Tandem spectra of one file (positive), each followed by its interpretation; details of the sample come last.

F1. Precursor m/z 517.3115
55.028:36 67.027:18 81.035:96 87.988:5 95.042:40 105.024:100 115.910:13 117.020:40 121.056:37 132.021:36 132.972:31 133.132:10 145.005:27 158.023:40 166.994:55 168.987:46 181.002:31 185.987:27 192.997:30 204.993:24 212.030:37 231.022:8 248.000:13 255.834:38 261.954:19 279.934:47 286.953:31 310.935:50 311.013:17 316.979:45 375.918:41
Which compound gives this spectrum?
Low-mass fragments fit 133.132 C6H17N2O+, 81.035 C5H5O+, 55.028 C2H3N2+. Retention 2.3 min.

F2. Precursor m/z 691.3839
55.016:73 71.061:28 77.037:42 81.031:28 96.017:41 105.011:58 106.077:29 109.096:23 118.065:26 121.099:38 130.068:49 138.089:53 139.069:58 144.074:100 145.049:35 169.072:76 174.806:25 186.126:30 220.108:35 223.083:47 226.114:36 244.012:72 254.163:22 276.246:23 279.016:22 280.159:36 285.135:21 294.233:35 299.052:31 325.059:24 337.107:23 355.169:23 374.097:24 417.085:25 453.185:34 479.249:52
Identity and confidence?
Low-mass fragments fit 71.061 C3H7N2+. Retention 2.3 min.

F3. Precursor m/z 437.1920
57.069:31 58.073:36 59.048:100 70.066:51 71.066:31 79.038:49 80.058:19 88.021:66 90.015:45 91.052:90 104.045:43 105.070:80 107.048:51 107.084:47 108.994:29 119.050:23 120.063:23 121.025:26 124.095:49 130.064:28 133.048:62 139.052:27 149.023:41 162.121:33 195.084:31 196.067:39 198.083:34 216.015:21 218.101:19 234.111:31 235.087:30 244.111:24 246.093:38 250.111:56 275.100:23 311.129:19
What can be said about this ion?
Losses from the precursor: C8H13NO5 to 234.111. Low-mass fragments fit 105.070 C8H9+, 79.038 C2H7O3+, 70.066 C4H8N+, 59.048 C3H7O+, 57.069 C4H9+. Commonly read as 70.066 (proline immonium), though other structures fit. Retention 2.3 min.

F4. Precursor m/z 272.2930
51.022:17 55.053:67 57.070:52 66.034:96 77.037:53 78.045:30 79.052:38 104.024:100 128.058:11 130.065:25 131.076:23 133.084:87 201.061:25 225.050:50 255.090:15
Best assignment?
Ion formula probably C17H38NO+. This scan alone may not settle the call. Much of the strong signal is not assigned to this ion. Retention 2.4 min.

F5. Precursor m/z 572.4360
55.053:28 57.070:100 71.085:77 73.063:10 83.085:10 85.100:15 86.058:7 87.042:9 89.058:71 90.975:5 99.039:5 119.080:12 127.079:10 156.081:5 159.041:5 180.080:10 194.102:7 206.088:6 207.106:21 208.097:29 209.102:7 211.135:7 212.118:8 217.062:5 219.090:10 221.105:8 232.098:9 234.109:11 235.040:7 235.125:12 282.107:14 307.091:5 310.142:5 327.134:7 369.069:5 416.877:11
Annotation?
Ion formula probably C28H62NO10+. This scan alone may not settle the call. Retention 2.4 min.
Fragment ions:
  m/z 208.097 C11H14NO3+
  m/z 194.102 C7H16NO5+
  m/z 180.080 C13H10N+
  m/z 156.081 C11H10N+
  m/z 89.058 C4H9O2+
  m/z 85.100 C6H13+
  m/z 83.085 C6H11+
  m/z 73.063 C4H9O+
  m/z 71.085 C5H11+
  m/z 57.070 C4H9+
  m/z 55.053 C4H7+

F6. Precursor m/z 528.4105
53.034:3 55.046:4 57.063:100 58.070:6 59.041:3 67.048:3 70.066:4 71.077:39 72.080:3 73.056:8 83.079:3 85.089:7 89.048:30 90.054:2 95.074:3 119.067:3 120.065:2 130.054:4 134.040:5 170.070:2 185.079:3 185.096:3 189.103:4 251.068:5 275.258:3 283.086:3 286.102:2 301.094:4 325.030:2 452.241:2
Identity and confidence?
Ion formula probably C26H58NO9+. This scan alone may not settle the call. Much of the strong signal is not assigned to this ion. Retention 2.4 min.

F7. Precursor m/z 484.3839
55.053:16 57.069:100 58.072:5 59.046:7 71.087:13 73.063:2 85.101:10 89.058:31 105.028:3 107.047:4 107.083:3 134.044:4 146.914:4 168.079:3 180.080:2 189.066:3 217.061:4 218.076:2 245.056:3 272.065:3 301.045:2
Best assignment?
Tentatively CCCCCCCCCCOCCOCCOCCOCCOCCOCCOCCO or a related isomer (C24H50O8, [M+NH4]+). This scan alone may not settle the call. Retention 2.4 min.
Fragment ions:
  m/z 85.101 C6H13+
  m/z 57.069 C4H9+
  m/z 55.053 C4H7+
Ranked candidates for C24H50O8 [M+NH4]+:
  CCCCCCCCCCOCCOCCOCCOCCOCCOCCOCCO, p=54%
  CC(C)CCCCCCCOCCOCCOCCOCCOCCOCCOCCO, p=3%
  none of these, p=43%

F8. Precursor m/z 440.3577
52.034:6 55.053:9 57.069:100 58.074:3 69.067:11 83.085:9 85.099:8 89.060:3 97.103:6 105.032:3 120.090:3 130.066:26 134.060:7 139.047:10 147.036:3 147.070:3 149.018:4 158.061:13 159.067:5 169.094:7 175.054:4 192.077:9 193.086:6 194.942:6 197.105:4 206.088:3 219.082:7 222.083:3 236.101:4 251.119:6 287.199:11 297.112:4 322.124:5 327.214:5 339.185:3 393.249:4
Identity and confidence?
Ion formula probably C22H50NO7+. Retention 2.4 min.
Fragment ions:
  m/z 83.085 C6H11+
  m/z 57.069 C4H9+
  m/z 55.053 C4H7+

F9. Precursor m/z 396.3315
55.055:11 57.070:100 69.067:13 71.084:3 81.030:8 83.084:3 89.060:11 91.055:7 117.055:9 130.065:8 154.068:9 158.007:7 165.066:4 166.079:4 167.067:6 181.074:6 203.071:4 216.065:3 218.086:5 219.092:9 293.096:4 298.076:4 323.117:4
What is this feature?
Ion formula probably C20H46NO6+. Retention 2.4 min.
Fragment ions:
  m/z 117.055 C5H9O3+
  m/z 91.055 C7H7+
  m/z 89.060 C4H9O2+
  m/z 57.070 C4H9+
  m/z 55.055 C4H7+
Ranked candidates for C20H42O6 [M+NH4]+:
  2-[2-[2-[2-(2-decoxyethoxy)ethoxy]ethoxy]ethoxy]ethanol, CCCCCCCCCCOCCOCCOCCOCCOCCO, p=44%
  none of these, p=56%

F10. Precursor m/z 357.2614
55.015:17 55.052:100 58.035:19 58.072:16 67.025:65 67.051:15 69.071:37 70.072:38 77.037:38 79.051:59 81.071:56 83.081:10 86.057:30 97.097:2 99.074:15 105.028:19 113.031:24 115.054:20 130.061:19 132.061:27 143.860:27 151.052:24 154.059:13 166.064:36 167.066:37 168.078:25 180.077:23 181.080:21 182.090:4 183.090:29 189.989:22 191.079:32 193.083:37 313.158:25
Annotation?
Ion formula C20H37O5+; adduct and structure open. This scan alone may not settle the call. Much of the strong signal is not assigned to this ion. Retention 2.4 min.

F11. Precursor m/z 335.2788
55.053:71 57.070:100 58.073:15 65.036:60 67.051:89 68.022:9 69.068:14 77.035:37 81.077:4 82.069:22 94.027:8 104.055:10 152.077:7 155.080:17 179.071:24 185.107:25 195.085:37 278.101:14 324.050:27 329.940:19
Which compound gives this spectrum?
Ion formula probably C18H39O5+. This scan alone may not settle the call. Much of the strong signal is not assigned to this ion. Retention 2.5 min.

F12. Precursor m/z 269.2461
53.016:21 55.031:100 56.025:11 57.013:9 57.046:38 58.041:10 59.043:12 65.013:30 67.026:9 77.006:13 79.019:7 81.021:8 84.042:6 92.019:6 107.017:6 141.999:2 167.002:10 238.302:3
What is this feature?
Ion formula probably C17H33O2+. This scan alone may not settle the call. Much of the strong signal is not assigned to this ion. Retention 2.5 min.

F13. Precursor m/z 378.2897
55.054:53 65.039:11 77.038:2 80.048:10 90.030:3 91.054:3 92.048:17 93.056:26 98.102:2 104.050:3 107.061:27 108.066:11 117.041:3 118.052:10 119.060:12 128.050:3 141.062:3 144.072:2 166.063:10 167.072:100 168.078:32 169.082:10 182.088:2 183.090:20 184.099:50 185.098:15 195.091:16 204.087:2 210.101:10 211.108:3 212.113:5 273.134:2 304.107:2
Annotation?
Low-mass fragments fit 65.039 C5H5+, 55.054 C4H7+. Retention 2.5 min.

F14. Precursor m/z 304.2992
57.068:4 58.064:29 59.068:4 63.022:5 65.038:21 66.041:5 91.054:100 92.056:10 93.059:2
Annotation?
Likely Benzododecinium, CCCCCCCCCCCC[N+](C)(C)Cc1ccccc1 or a close isomer (C21H38N, [M]+). Retention 2.6 min.
Fragment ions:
  m/z 91.054 C7H7+
  m/z 65.038 C5H5+
  m/z 63.022 C5H3+
  m/z 58.064 C3H8N+
Ranked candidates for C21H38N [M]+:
  Benzododecinium, CCCCCCCCCCCC[N+](C)(C)Cc1ccccc1, p=90%
  none of these, p=10%

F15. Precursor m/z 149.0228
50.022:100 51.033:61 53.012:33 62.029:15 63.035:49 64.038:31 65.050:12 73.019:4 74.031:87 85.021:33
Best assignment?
Ion formula probably C8H5O3+. Much of the strong signal is not assigned to this ion. Retention 2.6 min.

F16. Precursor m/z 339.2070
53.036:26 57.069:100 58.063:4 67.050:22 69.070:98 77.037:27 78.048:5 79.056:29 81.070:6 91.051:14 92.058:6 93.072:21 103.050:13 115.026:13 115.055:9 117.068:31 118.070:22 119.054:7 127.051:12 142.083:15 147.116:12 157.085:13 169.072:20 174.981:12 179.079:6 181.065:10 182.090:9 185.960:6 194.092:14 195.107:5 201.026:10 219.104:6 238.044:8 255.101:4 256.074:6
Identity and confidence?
Ion formula probably C21H27N2O2+. This scan alone may not settle the call. Retention 2.6 min.
Fragment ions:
  m/z 181.065 C13H9O+
  m/z 147.116 C11H15+
  m/z 127.051 C5H7N2O2+
  m/z 117.068 C9H9+
  m/z 115.055 C9H7+
  m/z 103.050 C3H7N2O2+
  m/z 91.051 C2H7N2O2+
  m/z 81.070 C6H9+
  m/z 77.037 C6H5+
  m/z 69.070 C5H9+
  m/z 57.069 C4H9+

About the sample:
Organism: Antarctic bacteria
Acquired on: Agilent QTOF
Preparation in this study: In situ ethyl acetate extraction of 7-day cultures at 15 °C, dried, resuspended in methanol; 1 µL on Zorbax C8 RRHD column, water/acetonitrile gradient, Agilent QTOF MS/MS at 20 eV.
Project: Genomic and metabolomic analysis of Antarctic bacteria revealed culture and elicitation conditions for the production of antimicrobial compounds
